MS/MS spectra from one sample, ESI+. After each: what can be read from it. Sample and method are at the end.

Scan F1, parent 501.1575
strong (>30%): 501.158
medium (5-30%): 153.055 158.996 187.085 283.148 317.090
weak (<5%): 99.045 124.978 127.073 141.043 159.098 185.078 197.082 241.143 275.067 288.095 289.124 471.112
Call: Tentative composition C20H30NaO13+. A better scan would help confirm this. RT 131 s.
Assigned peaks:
  501.158 C20H30NaO13+ precursor
  471.112 C18H24NaO13+ loss of C2H6
  289.124 C11H22NaO7+
  288.095 C14H17NaO5+•
  197.082 C10H13O4+
  185.078 C7H14NaO4+
  153.055 C8H9O3+
  127.073 C5H12NaO2+
  99.045 C5H7O2+

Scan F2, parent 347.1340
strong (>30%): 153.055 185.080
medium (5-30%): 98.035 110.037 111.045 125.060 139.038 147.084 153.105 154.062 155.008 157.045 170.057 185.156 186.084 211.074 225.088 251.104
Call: Likely formula C15H22O9 ([M+H]+, ion C15H23O9+). RT 137 s.
Assigned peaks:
  211.074 C14H11O2+
  185.080 C9H13O4+
  154.062 C8H10O3+•
  153.055 C8H9O3+
  125.060 C7H9O2+
  111.045 C6H7O2+
Ranked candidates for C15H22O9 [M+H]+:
  COc1cc(COC2OC(CO)C(O)C(O)C2O)cc(OC)c1O (45%)
  other (55%)

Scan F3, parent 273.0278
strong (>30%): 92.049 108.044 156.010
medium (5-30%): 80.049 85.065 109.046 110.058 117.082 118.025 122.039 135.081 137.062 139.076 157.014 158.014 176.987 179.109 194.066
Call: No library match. No formula scored well. Low-mass fragments fit 92.049 C6H6N+, 85.065 C5H9O+, 80.049 C5H6N+. RT 145 s.

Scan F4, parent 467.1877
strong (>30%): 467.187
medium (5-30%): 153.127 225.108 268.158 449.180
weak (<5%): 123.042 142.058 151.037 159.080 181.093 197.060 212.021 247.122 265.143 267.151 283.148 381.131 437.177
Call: Tentative composition C21H32NaO10+. A better scan would help confirm this. RT 151 s.

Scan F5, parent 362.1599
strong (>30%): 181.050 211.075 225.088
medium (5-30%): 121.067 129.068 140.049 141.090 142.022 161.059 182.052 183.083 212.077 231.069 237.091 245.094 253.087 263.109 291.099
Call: Tentative composition C19H24NO6+. RT 162 s.
Assigned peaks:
  253.087 C16H13O3+
  237.091 C16H13O2+
  231.069 C16H9NO+•
  211.075 C14H11O2+
  181.050 C9H9O4+
  161.059 C10H9O2+
  141.090 C8H13O2+
  140.049 C10H6N+
Ranked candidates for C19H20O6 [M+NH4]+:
  Carpinontriol A, O=C1CC(O)C(O)Cc2ccc(O)c(c2)-c2cc(ccc2O)CC1O (10%)
  other (90%)

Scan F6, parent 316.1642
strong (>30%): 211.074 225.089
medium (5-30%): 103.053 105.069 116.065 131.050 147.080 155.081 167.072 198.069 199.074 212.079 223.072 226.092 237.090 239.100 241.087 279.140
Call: Reads as metal adduct ion. RT 166 s.

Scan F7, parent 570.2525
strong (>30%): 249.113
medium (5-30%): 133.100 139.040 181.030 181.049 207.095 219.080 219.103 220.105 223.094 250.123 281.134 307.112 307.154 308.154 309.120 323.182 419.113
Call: Likely formula C27H36O12 ([M+NH4]+, ion C27H40NO12+). RT 170 s.
Assigned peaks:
  309.120 C15H19NO6+•
  307.154 C17H23O5+
  307.112 C23H15O+
  281.134 C22H17+
  250.123 C17H16NO+
  249.113 C14H17O4+
  219.103 C13H15O3+
  219.080 C16H11O+
  181.049 C9H9O4+
Ranked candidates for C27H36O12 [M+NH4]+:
  Lyoniside, COc1cc(C2c3c(cc(OC)c(O)c3OC)CC(CO)C2COC2OCC(O)C(O)C2O)cc(OC)c1O (15%)
  COc1cc(C2c3c(cc(OC)c(OC4OCC(O)C(O)C4O)c3OC)CC(CO)C2CO)cc(OC)c1O (4%)
  other (81%)

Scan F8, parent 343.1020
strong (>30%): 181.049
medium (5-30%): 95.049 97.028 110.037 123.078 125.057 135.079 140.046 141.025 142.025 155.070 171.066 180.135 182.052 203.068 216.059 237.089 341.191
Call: Tentative composition C15H19O9+. RT 171 s.
Assigned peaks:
  181.049 C9H9O4+
  171.066 C8H11O4+
  155.070 C8H11O3+
  140.046 C7H8O3+•
  97.028 C5H5O2+
  95.049 C6H7O+

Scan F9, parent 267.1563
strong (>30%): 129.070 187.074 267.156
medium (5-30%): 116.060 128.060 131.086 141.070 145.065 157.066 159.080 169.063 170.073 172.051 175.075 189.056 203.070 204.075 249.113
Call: Tentative composition C13H24NaO4+. A better scan would help confirm this. RT 172 s.

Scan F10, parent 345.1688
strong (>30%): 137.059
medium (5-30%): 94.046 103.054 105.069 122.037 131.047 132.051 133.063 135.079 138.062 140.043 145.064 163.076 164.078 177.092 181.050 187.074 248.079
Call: Likely formula C20H24O5 ([M+H]+, ion C20H25O5+). A better scan would help confirm this. RT 177 s.
Assigned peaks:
  181.050 C9H9O4+
  177.092 C11H13O2+
  163.076 C10H11O2+
  145.064 C10H9O+
  137.059 C8H9O2+
  122.037 C7H6O2+•
  103.054 C8H7+
Ranked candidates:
  3,4-Divanillyltetrahydrofuran, COc1cc(CC2COCC2Cc2ccc(O)c(OC)c2)ccc1O as [M+H]+ (18%)
  Secoisolariciresinol, COc1cc(CC(CO)C(CO)Cc2ccc(O)c(OC)c2)ccc1O as [M+H-H2O]+ (7%)
  other (75%)

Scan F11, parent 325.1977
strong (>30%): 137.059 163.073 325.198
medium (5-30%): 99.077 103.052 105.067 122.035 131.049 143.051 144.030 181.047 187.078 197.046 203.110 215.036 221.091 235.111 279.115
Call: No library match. No formula scored well. RT 177 s.

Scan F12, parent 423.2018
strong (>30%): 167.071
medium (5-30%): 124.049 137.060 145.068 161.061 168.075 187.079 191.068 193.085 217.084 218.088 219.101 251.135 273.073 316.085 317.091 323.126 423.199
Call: Tentative composition C22H31O8+. RT 182 s.
Assigned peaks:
  423.199 C22H31O8+ precursor
  323.126 C20H19O4+
  219.101 C13H15O3+
  193.085 C11H13O3+
  167.071 C9H11O3+
  161.061 C10H9O2+
  137.060 C8H9O2+
Ranked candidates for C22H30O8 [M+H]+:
  5,5'-Dimethoxysecoisolariciresinol, COc1cc(CC(CO)C(CO)Cc2cc(OC)c(O)c(OC)c2)cc(OC)c1O (39%)
  other (61%)

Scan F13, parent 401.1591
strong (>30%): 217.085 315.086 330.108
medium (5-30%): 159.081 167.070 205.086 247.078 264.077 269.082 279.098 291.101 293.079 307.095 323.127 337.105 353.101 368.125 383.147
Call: Tentatively syringaresinol, COc1cc(C2OCC3C(c4cc(OC)c(O)c(OC)c4)OCC23)cc(OC)c1O or a related isomer (C22H26O8, [M+H-H2O]+). RT 184 s.
Assigned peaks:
  383.147 C22H23O6+ loss of H2O
  368.125 C21H20O6+•
  353.101 C20H17O6+ loss of C2H8O
  337.105 C20H17O5+ loss of C2H8O2
  330.108 C18H18O6+•
  323.127 C20H19O4+ loss of C2H6O3
  315.086 C17H15O6+ loss of C5H10O
  307.095 C19H15O4+ loss of C3H10O3
  291.101 C19H15O3+
  269.082 C16H13O4+
  264.077 C17H12O3+•
  217.085 C13H13O3+
  205.086 C12H13O3+
  167.070 C9H11O3+
  159.081 C11H11O+
Ranked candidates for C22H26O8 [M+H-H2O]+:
  syringaresinol, COc1cc(C2OCC3C(c4cc(OC)c(O)c(OC)c4)OCC23)cc(OC)c1O (48%)
  other (52%)

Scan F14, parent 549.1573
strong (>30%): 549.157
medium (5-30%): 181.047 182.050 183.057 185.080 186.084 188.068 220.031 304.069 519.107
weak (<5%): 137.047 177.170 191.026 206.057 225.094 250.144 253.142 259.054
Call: Tentative composition C24H30NaO13+. A better scan would help confirm this. RT 197 s.

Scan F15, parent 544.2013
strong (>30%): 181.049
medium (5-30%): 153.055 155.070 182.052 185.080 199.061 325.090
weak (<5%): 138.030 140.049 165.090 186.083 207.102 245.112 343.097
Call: Tentatively COc1cc(C(=O)OCC2OC(Oc3cc(OC)c(OC)c(OC)c3)C(O)C(O)C2O)cc(OC)c1O or a related isomer (C24H30O13, [M+NH4]+). Likely class: Tannins. RT 197 s.
Assigned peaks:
  325.090 C15H17O8+
  199.061 C9H11O5+
  185.080 C9H13O4+
  181.049 C9H9O4+
  155.070 C8H11O3+
  153.055 C8H9O3+
Ranked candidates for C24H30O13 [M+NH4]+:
  COc1cc(C(=O)OCC2OC(Oc3cc(OC)c(OC)c(OC)c3)C(O)C(O)C2O)cc(OC)c1O (38%)
  other (62%)

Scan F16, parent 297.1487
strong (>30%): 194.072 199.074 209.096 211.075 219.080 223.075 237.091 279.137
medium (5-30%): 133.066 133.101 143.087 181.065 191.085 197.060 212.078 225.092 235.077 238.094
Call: Likely formula C19H20O3 ([M+H]+, ion C19H21O3+). RT 199 s.
Assigned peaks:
  279.137 C19H19O2+ loss of H2O
  237.091 C16H13O2+ loss of C3H8O
  235.077 C16H11O2+ loss of C3H10O
  225.092 C15H13O2+ loss of C4H8O
  223.075 C15H11O2+ loss of C4H10O
  219.080 C16H11O+ loss of C3H10O2
  211.075 C14H11O2+ loss of C5H10O
  209.096 C15H13O+ loss of C4H8O2
  197.060 C13H9O2+
  194.072 C14H10O+•
  191.085 C15H11+
  181.065 C13H9O+
  133.101 C10H13+
  133.066 C9H9O+

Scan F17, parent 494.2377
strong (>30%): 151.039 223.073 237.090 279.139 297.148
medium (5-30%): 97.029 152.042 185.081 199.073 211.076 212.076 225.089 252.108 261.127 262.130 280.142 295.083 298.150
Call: Ion formula C25H36NO9+; adduct and structure open. RT 200 s.
Assigned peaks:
  297.148 C19H21O3+
  295.083 C14H15O7+
  262.130 C11H20NO6+
  261.127 C19H17O+
  252.108 C9H18NO7+
  237.090 C16H13O2+
  212.076 C6H14NO7+
  211.076 C14H11O2+
  185.081 C9H13O4+
  151.039 C8H7O3+
  97.029 C5H5O2+

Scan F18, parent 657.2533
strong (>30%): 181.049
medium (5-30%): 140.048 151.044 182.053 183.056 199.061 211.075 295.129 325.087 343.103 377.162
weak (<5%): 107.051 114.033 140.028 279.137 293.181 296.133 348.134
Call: Tentative composition C34H41O13+. RT 200 s.
Assigned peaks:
  343.103 C15H19O9+
  325.087 C22H13O3+
  279.137 C19H19O2+
  211.075 C14H11O2+
  199.061 C9H11O5+
  181.049 C9H9O4+

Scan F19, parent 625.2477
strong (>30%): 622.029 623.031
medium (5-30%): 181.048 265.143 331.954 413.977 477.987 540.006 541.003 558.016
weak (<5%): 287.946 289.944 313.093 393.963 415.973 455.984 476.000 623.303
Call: Tentative composition C30H41O14+. Much of the strong signal is not assigned to this ion. RT 201 s.

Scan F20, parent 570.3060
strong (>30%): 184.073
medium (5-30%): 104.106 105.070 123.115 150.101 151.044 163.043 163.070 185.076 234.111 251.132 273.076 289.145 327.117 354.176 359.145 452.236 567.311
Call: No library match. No formula scored well. Low-mass fragments fit 105.070 C8H9+. RT 216 s.

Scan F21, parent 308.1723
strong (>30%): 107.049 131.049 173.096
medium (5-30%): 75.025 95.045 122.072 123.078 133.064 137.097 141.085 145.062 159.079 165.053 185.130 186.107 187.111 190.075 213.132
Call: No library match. No formula scored well. Low-mass fragments fit 137.097 C9H13O+. RT 217 s.

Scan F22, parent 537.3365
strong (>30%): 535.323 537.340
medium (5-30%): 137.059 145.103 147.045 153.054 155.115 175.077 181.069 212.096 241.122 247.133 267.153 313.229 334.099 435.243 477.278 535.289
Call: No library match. No formula scored well. RT 229 s.

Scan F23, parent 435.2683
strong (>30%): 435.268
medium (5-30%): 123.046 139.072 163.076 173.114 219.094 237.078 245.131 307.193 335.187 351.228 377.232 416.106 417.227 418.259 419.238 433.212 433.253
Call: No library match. No formula scored well. RT 240 s.

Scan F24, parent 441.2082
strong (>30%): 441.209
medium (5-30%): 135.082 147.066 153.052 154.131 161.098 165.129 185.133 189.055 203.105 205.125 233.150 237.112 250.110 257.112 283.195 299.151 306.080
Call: Ion formula C20H34NaO9+; adduct and structure open. Another ion of the same compound would help confirm this. RT 246 s.

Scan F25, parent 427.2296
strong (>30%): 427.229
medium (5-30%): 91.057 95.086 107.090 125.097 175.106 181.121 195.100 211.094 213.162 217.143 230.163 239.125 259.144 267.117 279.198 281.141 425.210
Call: Tentative composition C20H36NaO8+. Another ion of the same compound would help confirm this. RT 247 s.

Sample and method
Organism or sample type: Homo sapiens
Instrument: maXis
Treatment: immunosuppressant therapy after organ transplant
Material: face skin swab
Time: clinic visit
Method: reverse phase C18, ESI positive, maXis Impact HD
Clinical group: transplant recipients, chronic illness
Side: Right
Extract: methanol 100%
Dataset: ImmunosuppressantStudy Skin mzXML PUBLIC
